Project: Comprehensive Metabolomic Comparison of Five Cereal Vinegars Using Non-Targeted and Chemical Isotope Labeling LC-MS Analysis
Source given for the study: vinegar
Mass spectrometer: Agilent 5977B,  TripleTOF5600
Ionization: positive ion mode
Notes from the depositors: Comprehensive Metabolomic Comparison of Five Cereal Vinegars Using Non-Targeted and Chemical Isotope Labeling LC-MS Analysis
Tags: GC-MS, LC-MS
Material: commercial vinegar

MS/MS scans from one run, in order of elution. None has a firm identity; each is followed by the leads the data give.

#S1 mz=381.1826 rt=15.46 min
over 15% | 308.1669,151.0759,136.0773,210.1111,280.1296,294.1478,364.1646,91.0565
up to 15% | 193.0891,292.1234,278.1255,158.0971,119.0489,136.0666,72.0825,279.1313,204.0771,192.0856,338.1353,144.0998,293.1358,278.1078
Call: Ion formula C22H25N2O4+; adduct and structure open. A better scan would help confirm this.

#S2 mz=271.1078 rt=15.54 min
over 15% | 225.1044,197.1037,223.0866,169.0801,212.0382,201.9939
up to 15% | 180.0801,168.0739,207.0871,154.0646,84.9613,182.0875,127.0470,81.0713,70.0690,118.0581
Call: Ion formula probably C15H15N2O3+.

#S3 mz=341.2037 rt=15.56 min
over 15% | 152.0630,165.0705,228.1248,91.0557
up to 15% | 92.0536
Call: Ion formula probably C15H30N2NaO5+. Confidence 0.53.
Possible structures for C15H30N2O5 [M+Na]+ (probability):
  0.41 Pegvaliase, COCCOCCCCCC(=O)NCCCCC(N)C(=O)O
  0.59 something else
Fragment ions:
  152.0630 C12H8+•
  165.0705 C13H9+ loss of C2H21N2NaO5

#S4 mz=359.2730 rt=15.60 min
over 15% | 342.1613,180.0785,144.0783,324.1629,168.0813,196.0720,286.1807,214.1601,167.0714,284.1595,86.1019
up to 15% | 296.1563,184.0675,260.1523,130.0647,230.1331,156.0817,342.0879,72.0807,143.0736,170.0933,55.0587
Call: Ion formula probably C18H36N3O4+. What was isolated is the M+1 isotope of that ion.

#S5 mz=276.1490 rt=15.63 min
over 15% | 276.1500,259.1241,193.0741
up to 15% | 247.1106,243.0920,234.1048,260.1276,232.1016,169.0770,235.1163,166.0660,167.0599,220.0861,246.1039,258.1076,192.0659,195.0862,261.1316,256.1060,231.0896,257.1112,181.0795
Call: Neutral losses: NH3 to 259.1241, C4H8 to 220.0861. No formula scored well. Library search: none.

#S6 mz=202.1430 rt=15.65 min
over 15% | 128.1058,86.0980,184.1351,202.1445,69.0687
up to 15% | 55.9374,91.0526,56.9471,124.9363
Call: Ion formula probably C10H20NO3+.

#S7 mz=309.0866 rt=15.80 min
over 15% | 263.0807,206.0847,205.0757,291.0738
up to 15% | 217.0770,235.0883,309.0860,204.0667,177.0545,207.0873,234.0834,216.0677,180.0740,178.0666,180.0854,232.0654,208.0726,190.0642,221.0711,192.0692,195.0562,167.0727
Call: Tentatively Flazin, O=C(O)c1cc2c([nH]c3ccccc32)c(-c2ccc(CO)o2)n1 (C17H12N2O4, [M+H]+). Confidence 0.51.
Possible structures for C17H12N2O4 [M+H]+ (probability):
  0.51 Flazin, O=C(O)c1cc2c([nH]c3ccccc32)c(-c2ccc(CO)o2)n1
  0.03 O=C1c2ncccc2-c2[nH]c(=O)c3cc(CO)c(CO)cc3c21
  0.46 something else
Fragment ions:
  177.0545 C10H9O3+ loss of C7H4N2O
  204.0667 C11H10NO3+ loss of C6H3NO
  205.0757 C14H9N2+ loss of C3H4O4
  206.0847 C14H10N2+•
  217.0770 C15H9N2+ loss of C2H4O4
  235.0883 C15H11N2O+ loss of C2H2O3
  263.0807 C16H11N2O2+ loss of CH2O2
  309.0860 precursor

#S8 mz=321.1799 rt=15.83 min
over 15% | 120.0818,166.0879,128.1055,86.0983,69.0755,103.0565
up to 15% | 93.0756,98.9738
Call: Ion formula probably C17H25N2O4+. A better scan would help confirm this.

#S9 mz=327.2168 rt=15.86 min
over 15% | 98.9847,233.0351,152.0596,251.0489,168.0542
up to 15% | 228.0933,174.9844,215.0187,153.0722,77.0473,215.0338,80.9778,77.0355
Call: Ion formula probably C18H31O5+. This spectrum alone may not be enough to confirm it. Much of the strong signal is not assigned to this ion.

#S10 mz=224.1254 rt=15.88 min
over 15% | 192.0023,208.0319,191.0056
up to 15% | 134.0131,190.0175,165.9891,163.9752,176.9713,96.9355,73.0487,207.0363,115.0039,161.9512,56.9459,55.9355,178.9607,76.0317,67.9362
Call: Ion formula probably C10H19NNaO3+. This ion alone may not settle the call. Much of the strong signal is not assigned to this ion.

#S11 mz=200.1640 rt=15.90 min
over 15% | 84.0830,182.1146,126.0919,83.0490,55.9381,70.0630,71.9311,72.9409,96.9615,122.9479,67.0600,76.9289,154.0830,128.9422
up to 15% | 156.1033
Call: Ion formula probably C11H22NO2+. A better scan would help confirm this. Much of the strong signal is not assigned to this ion.

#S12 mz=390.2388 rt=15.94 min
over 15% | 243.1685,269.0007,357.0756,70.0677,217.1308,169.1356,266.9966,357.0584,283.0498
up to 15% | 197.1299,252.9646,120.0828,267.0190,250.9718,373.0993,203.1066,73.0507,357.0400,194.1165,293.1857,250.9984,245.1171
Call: Ion formula probably C21H32N3O4+. Much of the strong signal is not assigned to this ion.

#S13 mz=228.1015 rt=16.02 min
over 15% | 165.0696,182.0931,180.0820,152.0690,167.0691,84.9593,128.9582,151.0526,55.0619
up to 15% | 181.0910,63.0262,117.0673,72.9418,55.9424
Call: Ion formula probably C14H14NO2+. This spectrum alone may not be enough to confirm it.

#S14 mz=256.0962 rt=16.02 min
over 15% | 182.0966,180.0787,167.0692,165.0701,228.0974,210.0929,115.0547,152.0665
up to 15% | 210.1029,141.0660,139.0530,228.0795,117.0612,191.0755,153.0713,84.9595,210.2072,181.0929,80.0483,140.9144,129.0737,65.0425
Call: Neutral losses: C2H2O3 to 182.0966. By mass alone: 115.0547 C9H7+. No formula scored well. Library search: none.

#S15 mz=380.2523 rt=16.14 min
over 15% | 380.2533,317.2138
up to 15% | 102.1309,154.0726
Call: Ion formula C18H35N3NaO4+; adduct and structure open. This ion alone may not settle the call.

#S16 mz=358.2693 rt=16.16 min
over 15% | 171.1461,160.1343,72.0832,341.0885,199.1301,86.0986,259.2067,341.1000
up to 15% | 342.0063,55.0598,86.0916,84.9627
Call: Ion formula C18H36N3O4+; adduct and structure open. A better scan would help confirm this. Much of the strong signal is not assigned to this ion.

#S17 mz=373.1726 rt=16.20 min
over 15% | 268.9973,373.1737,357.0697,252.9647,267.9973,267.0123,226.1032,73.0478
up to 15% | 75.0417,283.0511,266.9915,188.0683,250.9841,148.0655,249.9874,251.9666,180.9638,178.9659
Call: Ion formula C18H26N2NaO5+; adduct and structure open. This ion alone may not settle the call. Much of the strong signal is not assigned to this ion.

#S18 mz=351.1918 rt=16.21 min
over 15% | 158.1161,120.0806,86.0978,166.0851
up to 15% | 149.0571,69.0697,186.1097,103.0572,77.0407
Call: By mass alone: 120.0806 C8H10N+, 69.0697 C5H9+. No formula scored well. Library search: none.

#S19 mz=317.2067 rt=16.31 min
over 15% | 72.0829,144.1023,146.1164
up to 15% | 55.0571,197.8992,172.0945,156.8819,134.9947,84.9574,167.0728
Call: Ion C15H29N2O5+, likely [M+H]+ of C15H28N2O5; structure open.

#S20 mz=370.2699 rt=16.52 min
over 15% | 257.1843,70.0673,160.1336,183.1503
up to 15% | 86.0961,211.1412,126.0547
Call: Ion C19H36N3O4+, likely [M+H]+ of C19H35N3O4; structure open.

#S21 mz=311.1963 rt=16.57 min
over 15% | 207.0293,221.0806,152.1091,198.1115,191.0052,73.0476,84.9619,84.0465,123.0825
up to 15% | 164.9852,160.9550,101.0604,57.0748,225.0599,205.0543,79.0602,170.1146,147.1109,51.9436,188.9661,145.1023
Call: Ion formula probably C16H27N2O4+. A better scan would help confirm this. Much of the strong signal is not assigned to this ion.

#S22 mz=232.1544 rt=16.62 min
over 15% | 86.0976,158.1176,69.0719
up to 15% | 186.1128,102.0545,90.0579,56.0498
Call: Ion formula probably C11H22NO4+. A better scan would help confirm this.
